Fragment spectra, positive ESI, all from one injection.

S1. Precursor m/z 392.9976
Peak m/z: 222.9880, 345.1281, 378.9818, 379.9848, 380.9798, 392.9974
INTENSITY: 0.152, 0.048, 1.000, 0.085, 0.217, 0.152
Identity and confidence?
Likely inorganic or metal-containing ion. (p = 0.65).

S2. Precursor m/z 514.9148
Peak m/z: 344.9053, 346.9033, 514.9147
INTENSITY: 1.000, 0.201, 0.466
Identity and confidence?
Likely inorganic or metal-containing ion. This scan alone may not settle the call. (p = 0.78).

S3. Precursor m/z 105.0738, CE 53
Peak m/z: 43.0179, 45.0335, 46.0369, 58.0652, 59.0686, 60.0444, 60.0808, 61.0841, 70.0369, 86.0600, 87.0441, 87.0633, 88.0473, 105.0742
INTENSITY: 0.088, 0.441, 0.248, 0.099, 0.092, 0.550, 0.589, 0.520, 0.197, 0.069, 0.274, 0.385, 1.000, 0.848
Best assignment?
Losses from the precursor: NH3 to 88.0473, H2O to 87.0633, H2O + NH3 to 70.0369, CO2 to 61.0841. Formula: undetermined. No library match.

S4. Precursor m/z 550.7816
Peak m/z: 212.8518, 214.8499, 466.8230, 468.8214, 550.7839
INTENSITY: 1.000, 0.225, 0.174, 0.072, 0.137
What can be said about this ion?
Likely inorganic or metal-containing ion. (p = 0.65).

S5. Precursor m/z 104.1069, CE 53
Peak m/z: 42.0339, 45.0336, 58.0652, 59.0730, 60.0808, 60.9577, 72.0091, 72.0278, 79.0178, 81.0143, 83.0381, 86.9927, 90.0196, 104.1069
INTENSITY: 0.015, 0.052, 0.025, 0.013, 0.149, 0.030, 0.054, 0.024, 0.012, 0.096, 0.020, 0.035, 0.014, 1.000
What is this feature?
The ion is C5H14NO+. May be an in-source fragment.

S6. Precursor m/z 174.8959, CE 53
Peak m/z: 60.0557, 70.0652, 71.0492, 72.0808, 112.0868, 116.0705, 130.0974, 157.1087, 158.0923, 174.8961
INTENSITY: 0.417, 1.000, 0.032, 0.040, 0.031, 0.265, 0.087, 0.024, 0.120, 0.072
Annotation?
Formula: undetermined. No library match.

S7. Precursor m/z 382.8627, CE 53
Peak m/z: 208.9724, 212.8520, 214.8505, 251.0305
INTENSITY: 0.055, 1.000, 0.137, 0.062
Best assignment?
Likely inorganic or metal-containing ion. (p = 0.65).

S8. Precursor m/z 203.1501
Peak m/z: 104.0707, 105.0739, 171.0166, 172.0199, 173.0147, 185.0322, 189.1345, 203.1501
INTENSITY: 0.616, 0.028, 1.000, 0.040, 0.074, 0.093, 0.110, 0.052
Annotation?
The ion is C8H19N4O2+. This scan alone may not settle the call. Some main peaks are unassigned, so the spectrum may be mixed.

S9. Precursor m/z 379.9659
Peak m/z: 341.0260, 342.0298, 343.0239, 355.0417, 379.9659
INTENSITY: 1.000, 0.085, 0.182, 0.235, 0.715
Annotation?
Likely inorganic or metal-containing ion. This scan alone may not settle the call. (p = 0.78).

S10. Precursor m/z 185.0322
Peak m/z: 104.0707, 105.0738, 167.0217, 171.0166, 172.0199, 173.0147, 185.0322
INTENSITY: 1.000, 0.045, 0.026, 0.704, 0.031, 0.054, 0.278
ion: C4H10NO2+ (loss of CKNO), -, -, C4H8KN2O3+ (loss of CH2), -, -, precursor
Best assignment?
Ion C5H10KN2O3+, likely [M+K]+ of C5H10N2O3; structure open. This ion alone may not settle the call. (p = 0.87).

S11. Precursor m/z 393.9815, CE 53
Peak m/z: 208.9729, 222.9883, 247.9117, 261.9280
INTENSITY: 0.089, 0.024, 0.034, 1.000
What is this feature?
Likely inorganic or metal-containing ion. (p = 0.65).

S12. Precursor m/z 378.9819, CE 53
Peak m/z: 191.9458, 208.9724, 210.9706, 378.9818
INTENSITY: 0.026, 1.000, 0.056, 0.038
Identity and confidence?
Likely inorganic or metal-containing ion. (p = 0.80).

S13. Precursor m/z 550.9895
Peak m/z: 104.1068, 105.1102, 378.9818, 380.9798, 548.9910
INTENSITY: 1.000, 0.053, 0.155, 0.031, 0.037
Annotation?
Likely inorganic or metal-containing ion. This scan alone may not settle the call. (p = 0.78).

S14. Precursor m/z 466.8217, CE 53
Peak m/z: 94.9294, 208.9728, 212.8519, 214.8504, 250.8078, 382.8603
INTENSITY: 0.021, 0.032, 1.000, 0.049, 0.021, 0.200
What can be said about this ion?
Likely inorganic or metal-containing ion. (p = 0.65).

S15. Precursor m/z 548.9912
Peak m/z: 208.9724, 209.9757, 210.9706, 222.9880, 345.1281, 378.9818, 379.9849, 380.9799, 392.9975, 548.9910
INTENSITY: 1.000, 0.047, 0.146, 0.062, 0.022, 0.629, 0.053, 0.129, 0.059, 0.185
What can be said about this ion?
Likely inorganic or metal-containing ion. (p = 0.80).
